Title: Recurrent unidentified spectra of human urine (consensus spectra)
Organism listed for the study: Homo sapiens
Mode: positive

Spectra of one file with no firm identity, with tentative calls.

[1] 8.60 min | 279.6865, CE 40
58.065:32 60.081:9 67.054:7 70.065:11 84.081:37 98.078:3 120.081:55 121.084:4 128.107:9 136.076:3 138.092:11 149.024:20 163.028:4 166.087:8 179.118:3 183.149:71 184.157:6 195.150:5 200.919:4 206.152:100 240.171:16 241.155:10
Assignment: Low-mass fragments fit 70.065 C4H8N+, 67.054 C5H7+, 60.081 C3H10N+, 58.065 C3H8N+.

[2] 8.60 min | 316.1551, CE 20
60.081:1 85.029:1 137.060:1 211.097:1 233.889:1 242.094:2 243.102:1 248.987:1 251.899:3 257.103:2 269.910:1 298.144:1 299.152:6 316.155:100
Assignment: Ion C18H22NO4+, likely [M+H]+ of C18H21NO4; structure open. This scan alone may not settle the call.
Candidates for C18H21NO4 [M+H]+, with the chance of each: oxycodone, COc1ccc2c3c1OC1C(=O)CCC4(O)C(C2)N(C)CCC314 0.41 | none of these 0.59
Peak formulas, by exact mass: 60.081 = C3H10N+ | 85.029 = C4H5O2+ | 137.060 = C8H9O2+ | 211.097 = C11H15O4+ | 242.094 = C15H14O3+• | 243.102 = C15H15O3+ (C3H7NO lost) | 298.144 = C18H20NO3+ (H2O lost) | 299.152 = C18H21NO3+• | 316.155 = precursor

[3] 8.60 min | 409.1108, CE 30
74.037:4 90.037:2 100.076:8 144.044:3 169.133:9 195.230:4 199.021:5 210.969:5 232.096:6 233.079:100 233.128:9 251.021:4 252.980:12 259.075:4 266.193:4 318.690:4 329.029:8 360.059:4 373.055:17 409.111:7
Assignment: Tentative composition C17H22NaO10+.
Peak formulas, by exact mass: 199.021 = C6H8NaO6+ | 210.969 = C2H4NaO10+ | 233.079 = C11H14NaO4+ | 409.111 = precursor

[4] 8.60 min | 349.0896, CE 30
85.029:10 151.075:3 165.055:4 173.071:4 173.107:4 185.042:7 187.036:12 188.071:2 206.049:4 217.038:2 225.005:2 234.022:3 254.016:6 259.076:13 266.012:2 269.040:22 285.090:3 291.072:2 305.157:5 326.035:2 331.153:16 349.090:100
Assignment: Ion C15H18NaO8+, likely [M+Na]+ of C15H18O8; structure open.

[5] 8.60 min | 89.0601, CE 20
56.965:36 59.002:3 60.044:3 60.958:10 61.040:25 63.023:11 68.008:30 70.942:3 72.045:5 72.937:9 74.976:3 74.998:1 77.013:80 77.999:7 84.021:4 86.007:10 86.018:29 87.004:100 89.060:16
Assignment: The ion is C4H9O2+. May be an in-source fragment. Some main peaks are unassigned, so the spectrum may be mixed.

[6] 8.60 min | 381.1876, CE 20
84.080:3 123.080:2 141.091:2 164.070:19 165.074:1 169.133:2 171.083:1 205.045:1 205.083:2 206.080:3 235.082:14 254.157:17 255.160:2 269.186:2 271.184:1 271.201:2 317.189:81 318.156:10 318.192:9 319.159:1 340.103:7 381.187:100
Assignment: Tentative formulas, best first: C16H33N2O4S2+ (score 0.22, explains 66%).

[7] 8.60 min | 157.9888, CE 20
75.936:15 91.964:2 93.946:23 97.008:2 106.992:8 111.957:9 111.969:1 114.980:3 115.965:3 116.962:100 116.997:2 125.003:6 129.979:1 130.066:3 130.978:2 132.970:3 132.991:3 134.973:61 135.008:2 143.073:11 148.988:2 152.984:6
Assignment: Reads as inorganic or metal-containing ion.

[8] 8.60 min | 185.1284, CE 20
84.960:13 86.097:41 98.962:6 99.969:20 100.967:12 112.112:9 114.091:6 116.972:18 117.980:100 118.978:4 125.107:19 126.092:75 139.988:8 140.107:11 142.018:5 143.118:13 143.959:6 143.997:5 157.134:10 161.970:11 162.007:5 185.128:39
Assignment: Ion C9H17N2O2+, likely [M+H]+ of C9H16N2O2; structure open.

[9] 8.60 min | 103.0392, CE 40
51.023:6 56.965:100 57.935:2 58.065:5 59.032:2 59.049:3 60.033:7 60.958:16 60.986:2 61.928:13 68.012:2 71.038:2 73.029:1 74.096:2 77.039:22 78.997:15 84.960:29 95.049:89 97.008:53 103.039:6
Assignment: Tentative composition C4H7O3+. The call may need more than this one scan. Some main peaks are unassigned, so the spectrum may be mixed.

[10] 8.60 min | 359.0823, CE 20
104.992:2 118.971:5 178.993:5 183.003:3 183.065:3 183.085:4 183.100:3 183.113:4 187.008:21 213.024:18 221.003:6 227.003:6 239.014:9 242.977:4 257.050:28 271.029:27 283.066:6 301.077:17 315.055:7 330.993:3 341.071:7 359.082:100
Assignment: Neutral losses: H2O to 341.071, C6H10O4 to 213.024.

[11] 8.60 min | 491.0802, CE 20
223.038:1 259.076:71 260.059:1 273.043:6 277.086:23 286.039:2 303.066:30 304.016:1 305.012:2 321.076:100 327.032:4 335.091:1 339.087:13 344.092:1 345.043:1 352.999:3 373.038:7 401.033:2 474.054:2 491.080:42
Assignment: Tentative formulas, best first: C18H23N2O10S2+ (score 0.15, explains 98%).

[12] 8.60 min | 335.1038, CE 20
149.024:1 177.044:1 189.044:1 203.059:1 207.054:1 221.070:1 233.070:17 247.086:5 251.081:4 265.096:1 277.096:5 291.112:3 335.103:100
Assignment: Reads as metal adduct ion.

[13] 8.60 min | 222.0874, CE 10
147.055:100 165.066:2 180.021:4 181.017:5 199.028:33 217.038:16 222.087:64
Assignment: Tentative composition C10H12N3O3+.
Peak formulas, by exact mass: 147.055 = C8H7N2O+ (C2H5NO2 lost) | 222.087 = precursor

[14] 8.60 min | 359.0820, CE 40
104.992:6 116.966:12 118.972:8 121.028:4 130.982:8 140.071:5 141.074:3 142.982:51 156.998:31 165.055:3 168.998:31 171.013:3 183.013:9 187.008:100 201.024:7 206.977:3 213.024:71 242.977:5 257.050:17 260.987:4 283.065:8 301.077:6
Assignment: Neutral losses: C6H10O4 to 213.024. Low-mass fragments fit 140.071 C7H10NO2+.

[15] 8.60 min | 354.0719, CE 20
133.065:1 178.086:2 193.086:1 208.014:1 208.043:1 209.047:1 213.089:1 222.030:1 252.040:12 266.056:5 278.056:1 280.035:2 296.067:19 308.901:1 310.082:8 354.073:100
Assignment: Tentative formulas, best first: C13H18NNaO7P+ (score 0.67, explains 88%). The first would be C13H18NO7P as [M+Na]+. Under C13H18NNaO7P+: main product ions: 310.082 C12H18NNaO5P+, 296.067 C11H16NNaO5P+, 280.035 C10H12NNaO5P+, 266.056 C10H14NNaO4P+, 252.040 C9H12NNaO4P+, 222.030 C8H10NNaO3P+, 208.014 C7H8NNaO3P+, 178.086 C10H12NO2+. Neutral losses: CO2 to 310.082.

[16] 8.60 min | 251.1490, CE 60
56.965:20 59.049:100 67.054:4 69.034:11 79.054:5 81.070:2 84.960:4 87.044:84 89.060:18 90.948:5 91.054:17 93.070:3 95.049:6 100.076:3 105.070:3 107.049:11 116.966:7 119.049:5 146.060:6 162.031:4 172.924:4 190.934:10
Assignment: Ion C11H23O6+, likely [M+H]+ of C11H22O6; structure open.
Peak formulas, by exact mass: 59.049 = C3H7O+ | 67.054 = C5H7+ | 69.034 = C4H5O+ | 79.054 = C6H7+ | 87.044 = C4H7O2+ | 89.060 = C4H9O2+ | 91.054 = C7H7+ | 95.049 = C6H7O+ | 107.049 = C7H7O+ | 119.049 = C8H7O+

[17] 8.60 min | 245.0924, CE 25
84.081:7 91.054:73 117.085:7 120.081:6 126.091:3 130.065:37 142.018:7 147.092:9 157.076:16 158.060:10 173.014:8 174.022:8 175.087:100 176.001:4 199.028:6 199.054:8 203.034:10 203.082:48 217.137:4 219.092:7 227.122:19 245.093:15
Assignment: Ion C13H13N2O3+, likely [M+H]+ of C13H12N2O3; structure open.
Candidates for C13H12N2O3 [M+H]+, with the chance of each: 1-acetyl-3-benzylidenepiperazine-2,5-dione, CC(=O)N1CC(=O)NC(=Cc2ccccc2)C1=O 0.48 | none of these 0.52
Peak formulas, by exact mass: 91.054 = C7H7+ | 120.081 = C8H10N+ | 130.065 = C9H8N+ | 147.092 = C9H11N2+ (C4H2O3 lost) | 157.076 = C10H9N2+ (C3H4O3 lost) | 158.060 = C10H8NO+ (C3H5NO2 lost) | 175.087 = C10H11N2O+ (C3H2O2 lost) | 203.082 = C11H11N2O2+ (C2H2O lost) | 245.093 = precursor

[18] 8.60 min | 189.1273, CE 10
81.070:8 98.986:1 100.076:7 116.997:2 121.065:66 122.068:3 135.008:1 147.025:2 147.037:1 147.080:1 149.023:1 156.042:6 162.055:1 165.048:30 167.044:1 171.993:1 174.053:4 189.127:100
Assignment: Neutral losses: C5H8 to 121.065. Low-mass fragments fit 121.065 C8H9O+, 81.070 C6H9+.

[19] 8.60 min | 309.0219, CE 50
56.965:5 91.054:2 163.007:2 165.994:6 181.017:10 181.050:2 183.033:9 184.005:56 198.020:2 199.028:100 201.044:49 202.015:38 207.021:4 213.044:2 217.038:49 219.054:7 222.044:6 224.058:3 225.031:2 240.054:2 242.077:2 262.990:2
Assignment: Reads as metal adduct ion.

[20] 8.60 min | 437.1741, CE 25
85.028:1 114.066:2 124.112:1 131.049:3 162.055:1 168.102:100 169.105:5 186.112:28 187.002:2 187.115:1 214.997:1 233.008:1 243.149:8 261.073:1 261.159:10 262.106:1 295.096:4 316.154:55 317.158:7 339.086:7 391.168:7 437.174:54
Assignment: Ion C21H29N2O6S+, likely [M+H]+ of C21H28N2O6S; structure open. Class: Carboxylic acids and derivatives.
Candidates for C21H28N2O6S [M+H]+, with the chance of each: CN1C2CCC1C(C(=O)O)C(OC(=O)CC(SCC(N)C(=O)O)c1ccccc1)C2 (in silico) 0.17 | none of these 0.83
Peak formulas, by exact mass: 168.102 = C9H14NO2+ | 186.112 = C9H16NO3+ | 243.149 = C15H19N2O+ | 261.159 = C15H21N2O2+ | 316.154 = C18H22NO4+ | 391.168 = C20H27N2O4S+ (CH2O2 lost) | 437.174 = precursor

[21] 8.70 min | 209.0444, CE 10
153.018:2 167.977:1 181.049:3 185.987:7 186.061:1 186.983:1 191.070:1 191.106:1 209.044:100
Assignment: Neutral losses: CO to 181.049. Low-mass fragments fit 153.018 C7H5O4+.

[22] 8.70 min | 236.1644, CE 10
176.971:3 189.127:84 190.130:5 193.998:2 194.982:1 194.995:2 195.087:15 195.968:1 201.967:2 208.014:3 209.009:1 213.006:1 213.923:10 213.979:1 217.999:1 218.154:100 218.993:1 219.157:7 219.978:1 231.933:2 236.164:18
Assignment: Ion C14H22NO2+, likely [M+H]+ of C14H21NO2; structure open.
Peak formulas, by exact mass: 189.127 = C13H17O+ (CH5NO lost) | 218.154 = C14H20NO+ (H2O lost) | 236.164 = precursor
